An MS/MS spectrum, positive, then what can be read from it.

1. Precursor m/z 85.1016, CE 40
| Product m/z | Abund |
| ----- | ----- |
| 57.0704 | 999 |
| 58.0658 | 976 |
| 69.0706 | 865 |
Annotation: Ion formula probably C6H13+. (p = 0.72) The spectrum may be mixed. Retention time: 7.5 min.
Assigned peaks: 57.0704 C4H9+ loss of C2H4; 69.0706 C5H9+ loss of CH4

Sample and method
Organism: Homo sapiens
Acquired on: Thermo Q Exactive HF-X Orbitrap
Sample metadata: genotype: non-targeting control shRNA; strain: SNU-668 Erastin-resistant; material: gastric cancer cells; method: positive ion mode; chromatography: Reversed phase; ACQUITY UPLC HSS T3 (100 x 2.1 mm, 1.8 µm); treatment: Control
Data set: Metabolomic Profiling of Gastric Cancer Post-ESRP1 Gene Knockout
